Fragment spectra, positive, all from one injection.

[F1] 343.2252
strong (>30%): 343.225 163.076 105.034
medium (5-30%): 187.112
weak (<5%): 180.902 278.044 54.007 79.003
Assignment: Formula candidates: C22H31O3+, score 0.37. Observed at 413 s.

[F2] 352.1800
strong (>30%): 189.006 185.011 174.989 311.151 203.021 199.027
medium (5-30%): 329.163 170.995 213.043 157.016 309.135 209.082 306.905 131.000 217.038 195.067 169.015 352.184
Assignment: Reads as metal adduct ion. (p = 0.76). Observed at 452 s.

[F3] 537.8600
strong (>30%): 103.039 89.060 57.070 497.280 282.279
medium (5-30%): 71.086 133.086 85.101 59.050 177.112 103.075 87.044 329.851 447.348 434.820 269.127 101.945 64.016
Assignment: Formula candidates: C10H11BrClKNO15+, score 0.62. The first would be C10H11BrClNO15 as [M+K]+. Assuming C10H11BrClKNO15+: peaks explained: 434.820 C3H6BrClKO15+, 103.075 C5H11O2+, 103.039 C4H7O3+, 89.060 C4H9O2+, 87.044 C4H7O2+, 59.050 C3H7O+, 57.070 C4H9+. Observed at 464 s.

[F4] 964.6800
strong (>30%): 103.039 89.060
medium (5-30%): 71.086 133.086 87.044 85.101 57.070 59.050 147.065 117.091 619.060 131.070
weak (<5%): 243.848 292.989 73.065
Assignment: Low-mass fragments fit 133.086 C6H13O3+, 131.070 C6H11O3+, 117.091 C6H13O2+, 103.039 C4H7O3+, 89.060 C4H9O2+, 87.044 C4H7O2+, 85.101 C6H13+, 71.086 C5H11+, 59.050 C3H7O+, 57.070 C4H9+. Possible markers: 133.086 (polyethylene glycol unit), 89.060 (polyethylene glycol unit). Observed at 469 s.

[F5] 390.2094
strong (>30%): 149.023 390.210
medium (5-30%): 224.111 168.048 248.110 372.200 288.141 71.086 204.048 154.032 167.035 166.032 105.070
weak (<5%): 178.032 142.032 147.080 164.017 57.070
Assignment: Best ion formula, uncertain: C22H32NO3S+. (p = 0.80). Observed at 476 s.
Assigned peaks: 57.070 C4H9+; 71.086 C5H11+; 105.070 C8H9+; 142.032 C6H8NOS+; 147.080 C10H11O+; 149.023 C8H5O3+; 154.032 C7H8NOS+; 164.017 C8H6NOS+; 166.032 C8H8NOS+; 168.048 C8H10NOS+; 178.032 C9H8NOS+; 204.048 C11H10NOS+; 224.111 C12H18NOS+; 248.110 C14H18NOS+; 288.141 C17H22NOS+; 372.200 C22H30NO2S+ loss of H2O; 390.210 C22H32NO3S+ precursor

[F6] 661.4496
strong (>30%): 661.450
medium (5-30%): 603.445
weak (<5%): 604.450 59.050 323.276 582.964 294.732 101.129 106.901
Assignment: Tentatively CCCCCCCCCCCCCCCOCCOCCOCCOCCOCCOCCOCCOCCOCC(=O)O or a related isomer (C33H66O11, [M+Na]+). Another ion of the same compound would help confirm this. (p = 0.56). Observed at 476 s.
Assigned peaks: 59.050 C3H7O+; 661.450 C33H66NaO11+ precursor

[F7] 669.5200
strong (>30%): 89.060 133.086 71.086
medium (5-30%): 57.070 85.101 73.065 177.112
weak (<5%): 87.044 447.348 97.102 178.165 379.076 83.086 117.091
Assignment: Low-mass fragments fit 89.060 C4H9O2+, 85.101 C6H13+, 73.065 C4H9O+, 71.086 C5H11+, 57.070 C4H9+. Possible markers: 89.060 (polyethylene glycol unit). Observed at 478 s.

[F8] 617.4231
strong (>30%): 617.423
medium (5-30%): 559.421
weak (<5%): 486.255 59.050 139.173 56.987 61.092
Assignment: Tentatively CCCCCCCCCCCCCCCOCCOCCOCCOCCOCCOCCOCCOCC(=O)O or a related isomer (C31H62O10, [M+Na]+). Another ion of the same compound would help confirm this. (p = 0.59). Observed at 478 s.
Assigned peaks: 59.050 C3H7O+; 559.421 C31H59O8+ loss of H3NaO2; 617.423 C31H62NaO10+ precursor

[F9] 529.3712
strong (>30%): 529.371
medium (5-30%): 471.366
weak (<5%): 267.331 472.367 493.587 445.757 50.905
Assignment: Best ion formula, uncertain: C27H54NaO8+. A better scan would help confirm this. (p = 0.87). Observed at 478 s.
Candidates for C27H54O8 [M+Na]+, with the chance of each: CCCCCCC(C)CC(C)CCCCOCCOCCOCCOCCOCCOCC(=O)O 0.16; CCCCCCCCCCCCCCCOCCOCCOCCOCCOCCOCC(=O)O 0.03; not listed 0.81

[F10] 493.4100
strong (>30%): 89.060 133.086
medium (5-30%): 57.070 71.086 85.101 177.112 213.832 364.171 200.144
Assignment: Tentatively CCCCCCCCCCCCCCCOCCOCCOCCOCCOCCOCCO or a related isomer (C27H56O7, [M+H]+). (p = 0.53). Observed at 482 s.
Assigned peaks: 57.070 C4H9+; 71.086 C5H11+; 85.101 C6H13+
Candidates for C27H56O7 [M+H]+, with the chance of each: CCCCCCCCCCCCCCCOCCOCCOCCOCCOCCOCCO 0.53; not listed 0.47

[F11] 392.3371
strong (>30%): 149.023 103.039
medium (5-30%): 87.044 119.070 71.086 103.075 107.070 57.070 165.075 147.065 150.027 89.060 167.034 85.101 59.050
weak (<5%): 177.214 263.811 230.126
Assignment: Best ion formula, uncertain: C21H46NO5+. The call may need more than this one scan. (p = 0.65). Observed at 482 s.
Assigned peaks: 57.070 C4H9+; 59.050 C3H7O+; 71.086 C5H11+; 85.101 C6H13+; 87.044 C4H7O2+; 103.039 C4H7O3+; 103.075 C5H11O2+; 107.070 C4H11O3+; 119.070 C5H11O3+; 147.065 C6H11O4+; 165.075 C6H13O5+

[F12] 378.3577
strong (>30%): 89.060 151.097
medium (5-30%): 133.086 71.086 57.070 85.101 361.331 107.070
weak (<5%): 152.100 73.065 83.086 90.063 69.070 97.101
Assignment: Tentatively 2-[2-(2-pentadecoxyethoxy)ethoxy]ethanol, CCCCCCCCCCCCCCCOCCOCCOCCO or a related isomer (C21H44O4, [M+NH4]+). (p = 0.65). Observed at 487 s.
Assigned peaks: 57.070 C4H9+; 71.086 C5H11+; 85.101 C6H13+; 107.070 C4H11O3+; 151.097 C6H15O4+; 361.331 C21H45O4+ loss of NH3
Candidates for C21H44O4 [M+NH4]+, with the chance of each: 2-[2-(2-pentadecoxyethoxy)ethoxy]ethanol, CCCCCCCCCCCCCCCOCCOCCOCCO 0.65; not listed 0.35

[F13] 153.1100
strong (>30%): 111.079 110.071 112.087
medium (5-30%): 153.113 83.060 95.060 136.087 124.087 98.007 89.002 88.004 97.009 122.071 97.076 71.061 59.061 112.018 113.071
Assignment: Low-mass fragments fit 71.061 C3H7N2+, 59.061 C2H7N2+. Observed at 589 s.

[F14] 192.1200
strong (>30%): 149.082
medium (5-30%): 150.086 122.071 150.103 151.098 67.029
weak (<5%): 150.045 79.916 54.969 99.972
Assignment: No annotation. Observed at 602 s.

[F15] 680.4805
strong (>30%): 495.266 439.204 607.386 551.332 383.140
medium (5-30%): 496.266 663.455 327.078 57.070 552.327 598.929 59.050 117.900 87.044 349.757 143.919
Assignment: Likely Tris(2,4-di-tert-butylphenyl)phosphate, CC(C)(C)c1ccc(OP(=O)(Oc2ccc(C(C)(C)C)cc2C(C)(C)C)Oc2ccc(C(C)(C)C)cc2C(C)(C)C)c(C(C)(C)C)c1 (C42H63O4P, [M+NH4]+). Class: Organic phosphoric acids and derivatives. (p = 0.84). Observed at 611 s.
Assigned peaks: 57.070 C4H9+ (*C(C)(C)C); 59.050 C3H7O+; 327.078 C18H16O4P+; 383.140 C22H24O4P+; 439.204 C26H32O4P+; 495.266 C30H40O4P+; 663.455 C42H64O4P+ loss of NH3
Candidates for C42H63O4P [M+NH4]+, with the chance of each: Tris(2,4-di-tert-butylphenyl)phosphate, CC(C)(C)c1ccc(OP(=O)(Oc2ccc(C(C)(C)C)cc2C(C)(C)C)Oc2ccc(C(C)(C)C)cc2C(C)(C)C)c(C(C)(C)C)c1 0.84; not listed 0.16

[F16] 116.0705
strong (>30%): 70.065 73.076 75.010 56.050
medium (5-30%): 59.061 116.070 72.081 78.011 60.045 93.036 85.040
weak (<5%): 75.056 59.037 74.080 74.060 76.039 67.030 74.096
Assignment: Likely Proline, O=C(O)C1CCCN1 (C5H9NO2, [M+H]+). (p = 0.89). Observed at 699 s.
Assigned peaks: 56.050 C3H6N+ loss of C2H4O2; 60.045 C2H6NO+ loss of C3H4O; 70.065 C4H8N+ pyrrolinium (proline/pyrrolidine immonium); 72.081 C4H10N+ loss of CO2; 74.060 C3H8NO+ loss of C2H2O; 76.039 C2H6NO2+ loss of C3H4; 116.070 C5H10NO2+ precursor
Candidates for C5H9NO2 [M+H]+, with the chance of each: Proline, O=C(O)C1CCCN1 0.89; not listed 0.11

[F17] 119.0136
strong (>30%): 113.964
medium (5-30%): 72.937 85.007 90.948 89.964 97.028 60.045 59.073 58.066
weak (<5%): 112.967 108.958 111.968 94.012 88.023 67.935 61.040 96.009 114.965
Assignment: Unassigned. Observed at 721 s.

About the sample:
Sample origin: Homo sapiens
Acquired on: Q Exactive
Material: saliva
Time: waking
Extract: 80% methanol
Data set: SEED - Saliva Dataset
